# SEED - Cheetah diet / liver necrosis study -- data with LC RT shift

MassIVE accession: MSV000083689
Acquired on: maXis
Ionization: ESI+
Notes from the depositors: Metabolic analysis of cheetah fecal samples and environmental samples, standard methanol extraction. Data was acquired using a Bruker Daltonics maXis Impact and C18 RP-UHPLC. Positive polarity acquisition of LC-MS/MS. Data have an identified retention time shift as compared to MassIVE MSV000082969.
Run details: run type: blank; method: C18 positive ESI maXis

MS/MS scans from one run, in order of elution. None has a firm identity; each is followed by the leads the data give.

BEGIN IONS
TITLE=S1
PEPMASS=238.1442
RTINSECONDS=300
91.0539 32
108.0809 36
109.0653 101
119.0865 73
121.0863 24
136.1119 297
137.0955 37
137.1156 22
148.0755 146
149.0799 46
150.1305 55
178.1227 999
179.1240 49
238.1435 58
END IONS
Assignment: Assigned ions: 178.1227 C11H16NO+, 148.0755 C9H10NO+, 136.1119 C9H14N+, 119.0865 C9H11+, 109.0653 C7H9O+. Ion C13H20NO3+, likely [M+H]+ of C13H19NO3; structure open.

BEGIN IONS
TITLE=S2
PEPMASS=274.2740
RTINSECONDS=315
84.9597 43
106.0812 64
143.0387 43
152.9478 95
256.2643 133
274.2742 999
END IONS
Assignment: The ion is C16H36NO2+.

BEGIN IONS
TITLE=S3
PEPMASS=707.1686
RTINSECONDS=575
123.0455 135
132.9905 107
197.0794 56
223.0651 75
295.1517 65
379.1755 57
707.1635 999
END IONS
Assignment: Reads as siloxane background ion. A better scan would help confirm this.

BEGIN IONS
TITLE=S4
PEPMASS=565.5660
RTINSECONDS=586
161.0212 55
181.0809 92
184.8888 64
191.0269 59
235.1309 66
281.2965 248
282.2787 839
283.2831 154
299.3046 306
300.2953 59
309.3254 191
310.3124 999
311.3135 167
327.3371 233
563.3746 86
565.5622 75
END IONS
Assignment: Best ion formula, uncertain: C36H73N2O2+. The call may need more than this one scan.
Chance of each structure for C36H72N2O2 [M+H]+: 0.11 N-[2-(hexadecanoylamino)ethyl]octadecanamide, CCCCCCCCCCCCCCCCCC(=O)NCCNC(=O)CCCCCCCCCCCCCCC | 0.05 CCCCCCCCCCCCCCCC(=O)NCCN(CC)C(=O)CCCCCCCCCCCCCCC (in silico) | 0.84 none of these

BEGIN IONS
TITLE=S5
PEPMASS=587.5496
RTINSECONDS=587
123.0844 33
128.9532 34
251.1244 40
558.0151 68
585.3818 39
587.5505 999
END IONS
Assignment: The ion is C36H72N2NaO2+. Another ion of the same compound would help confirm this.

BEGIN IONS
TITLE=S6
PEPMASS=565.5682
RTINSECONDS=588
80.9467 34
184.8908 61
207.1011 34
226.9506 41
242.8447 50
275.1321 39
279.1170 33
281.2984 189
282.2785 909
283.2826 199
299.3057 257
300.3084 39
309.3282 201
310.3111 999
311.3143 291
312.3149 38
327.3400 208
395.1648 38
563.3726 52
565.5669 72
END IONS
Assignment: Best ion formula, uncertain: C36H73N2O2+. The call may need more than this one scan.
Chance of each structure for C36H72N2O2 [M+H]+: 0.10 N-[2-(hexadecanoylamino)ethyl]octadecanamide, CCCCCCCCCCCCCCCCCC(=O)NCCNC(=O)CCCCCCCCCCCCCCC | 0.04 CCCCCCCCCCCCCCCC(=O)NCCN(CC)C(=O)CCCCCCCCCCCCCCC (in silico) | 0.86 none of these

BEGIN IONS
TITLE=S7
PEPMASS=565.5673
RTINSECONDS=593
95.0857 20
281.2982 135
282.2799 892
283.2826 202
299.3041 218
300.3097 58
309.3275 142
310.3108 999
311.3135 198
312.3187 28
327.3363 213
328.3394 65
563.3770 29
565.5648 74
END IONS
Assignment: Best ion formula, uncertain: C36H73N2O2+. The call may need more than this one scan.
Chance of each structure for C36H72N2O2 [M+H]+: 0.11 N-[2-(hexadecanoylamino)ethyl]octadecanamide, CCCCCCCCCCCCCCCCCC(=O)NCCNC(=O)CCCCCCCCCCCCCCC | 0.05 CCCCCCCCCCCCCCCC(=O)NCCN(CC)C(=O)CCCCCCCCCCCCCCC (in silico) | 0.84 none of these

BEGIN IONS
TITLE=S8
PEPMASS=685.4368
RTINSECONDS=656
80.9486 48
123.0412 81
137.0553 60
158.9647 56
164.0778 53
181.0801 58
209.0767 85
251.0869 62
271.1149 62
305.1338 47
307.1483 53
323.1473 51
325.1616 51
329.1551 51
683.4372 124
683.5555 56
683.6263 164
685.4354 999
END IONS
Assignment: Best ion formula, uncertain: C42H63NaO4P+. Another ion of the same compound would help confirm this.

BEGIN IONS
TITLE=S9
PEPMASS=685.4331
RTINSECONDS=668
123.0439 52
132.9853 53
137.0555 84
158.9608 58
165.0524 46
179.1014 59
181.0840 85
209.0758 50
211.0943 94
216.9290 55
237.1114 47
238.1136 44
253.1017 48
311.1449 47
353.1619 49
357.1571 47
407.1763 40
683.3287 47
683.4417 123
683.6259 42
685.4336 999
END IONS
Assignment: Best ion formula, uncertain: C42H63NaO4P+. Another ion of the same compound would help confirm this.

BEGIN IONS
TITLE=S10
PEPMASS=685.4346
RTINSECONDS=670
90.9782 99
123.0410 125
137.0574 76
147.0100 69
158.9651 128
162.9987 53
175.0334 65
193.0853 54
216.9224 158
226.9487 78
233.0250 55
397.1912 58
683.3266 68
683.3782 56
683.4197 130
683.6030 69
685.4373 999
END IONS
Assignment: The ion is C42H63NaO4P+. Another ion of the same compound would help confirm this.

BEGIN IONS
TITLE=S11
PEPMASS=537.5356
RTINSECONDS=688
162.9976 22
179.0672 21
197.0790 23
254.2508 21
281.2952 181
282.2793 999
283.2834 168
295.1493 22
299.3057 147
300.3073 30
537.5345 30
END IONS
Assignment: Fragment formulas: 299.3057 C18H39N2O+, 282.2793 C18H36NO+, 281.2952 C18H37N2+. [M+H]+ of C34H68N2O2; a weak lead is N-[2-(hexadecanoylamino)ethyl]hexadecanamide, CCCCCCCCCCCCCCCC(=O)NCCNC(=O)CCCCCCCCCCCCCCC or something close to it.
Chance of each structure for C34H68N2O2 [M+H]+: 0.67 N-[2-(hexadecanoylamino)ethyl]hexadecanamide, CCCCCCCCCCCCCCCC(=O)NCCNC(=O)CCCCCCCCCCCCCCC | 0.33 none of these

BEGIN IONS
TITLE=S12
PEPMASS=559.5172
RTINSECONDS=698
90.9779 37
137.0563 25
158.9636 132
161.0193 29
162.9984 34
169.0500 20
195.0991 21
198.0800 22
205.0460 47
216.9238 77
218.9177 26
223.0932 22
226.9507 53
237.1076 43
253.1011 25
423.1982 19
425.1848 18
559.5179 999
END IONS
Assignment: Reads as inorganic or metal-containing ion. A better scan would help confirm this.

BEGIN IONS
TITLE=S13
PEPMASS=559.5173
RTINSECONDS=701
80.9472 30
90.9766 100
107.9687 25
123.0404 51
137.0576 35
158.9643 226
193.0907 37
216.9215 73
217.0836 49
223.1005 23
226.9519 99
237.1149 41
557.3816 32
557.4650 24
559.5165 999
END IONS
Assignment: Reads as inorganic or metal-containing ion.

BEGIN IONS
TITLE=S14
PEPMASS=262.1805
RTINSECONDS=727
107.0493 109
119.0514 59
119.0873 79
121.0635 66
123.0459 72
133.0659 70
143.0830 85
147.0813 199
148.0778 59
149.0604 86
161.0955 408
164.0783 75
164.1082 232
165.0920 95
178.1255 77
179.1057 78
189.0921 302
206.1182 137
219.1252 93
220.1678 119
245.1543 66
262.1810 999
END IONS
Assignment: The ion is C16H24NO2+. A better scan would help confirm this.

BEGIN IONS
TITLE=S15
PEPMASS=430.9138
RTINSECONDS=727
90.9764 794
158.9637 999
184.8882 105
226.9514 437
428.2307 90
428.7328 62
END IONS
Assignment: Probably not a sample metabolite as such: salt cluster ion, C6H6O12Na7+.

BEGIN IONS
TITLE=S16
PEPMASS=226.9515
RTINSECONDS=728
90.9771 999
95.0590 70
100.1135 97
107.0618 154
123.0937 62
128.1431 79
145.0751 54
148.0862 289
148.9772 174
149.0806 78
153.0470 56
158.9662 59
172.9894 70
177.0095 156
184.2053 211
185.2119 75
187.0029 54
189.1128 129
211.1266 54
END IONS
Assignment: Reads as inorganic or metal-containing ion. A better scan would help confirm this.

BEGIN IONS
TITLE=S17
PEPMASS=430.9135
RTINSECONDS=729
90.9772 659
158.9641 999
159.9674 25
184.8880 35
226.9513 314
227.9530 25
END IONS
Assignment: Probably not a sample metabolite as such: salt cluster ion, C6H6O12Na7+.

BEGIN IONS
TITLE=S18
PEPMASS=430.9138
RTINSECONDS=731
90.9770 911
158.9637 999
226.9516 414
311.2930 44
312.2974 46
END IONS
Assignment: Probably not a sample metabolite as such: salt cluster ion, C6H6O12Na7+.

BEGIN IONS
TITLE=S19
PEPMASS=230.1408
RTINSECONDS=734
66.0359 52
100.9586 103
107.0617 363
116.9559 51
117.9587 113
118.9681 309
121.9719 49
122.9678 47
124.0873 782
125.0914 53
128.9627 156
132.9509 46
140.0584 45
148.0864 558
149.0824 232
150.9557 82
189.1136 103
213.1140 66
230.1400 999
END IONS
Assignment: Best ion formula, uncertain: C12H16N5+. A better scan would help confirm this.

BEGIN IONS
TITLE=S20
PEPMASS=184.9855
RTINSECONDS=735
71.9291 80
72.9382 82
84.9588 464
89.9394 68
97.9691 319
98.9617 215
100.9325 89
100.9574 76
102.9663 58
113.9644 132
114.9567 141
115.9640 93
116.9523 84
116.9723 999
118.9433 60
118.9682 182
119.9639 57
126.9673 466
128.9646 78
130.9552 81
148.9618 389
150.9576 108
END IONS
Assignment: Reads as inorganic or metal-containing ion.

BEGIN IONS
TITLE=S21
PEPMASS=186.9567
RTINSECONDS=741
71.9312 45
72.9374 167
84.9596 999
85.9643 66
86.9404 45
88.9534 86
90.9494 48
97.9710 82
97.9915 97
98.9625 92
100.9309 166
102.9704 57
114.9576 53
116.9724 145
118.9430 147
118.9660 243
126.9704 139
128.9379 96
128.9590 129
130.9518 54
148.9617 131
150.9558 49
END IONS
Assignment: Reads as inorganic or metal-containing ion.

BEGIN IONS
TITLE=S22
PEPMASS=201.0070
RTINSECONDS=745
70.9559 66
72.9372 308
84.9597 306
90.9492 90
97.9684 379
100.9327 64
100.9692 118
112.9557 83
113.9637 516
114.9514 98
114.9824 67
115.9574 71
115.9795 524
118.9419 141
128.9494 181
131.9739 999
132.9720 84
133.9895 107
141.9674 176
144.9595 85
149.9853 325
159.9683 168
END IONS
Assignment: Reads as inorganic or metal-containing ion.

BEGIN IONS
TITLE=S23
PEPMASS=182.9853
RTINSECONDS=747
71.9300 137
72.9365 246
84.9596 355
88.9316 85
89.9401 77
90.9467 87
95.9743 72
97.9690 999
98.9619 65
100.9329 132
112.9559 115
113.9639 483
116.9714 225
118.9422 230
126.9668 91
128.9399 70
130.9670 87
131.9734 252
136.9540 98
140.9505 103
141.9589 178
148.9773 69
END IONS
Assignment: Reads as inorganic or metal-containing ion.
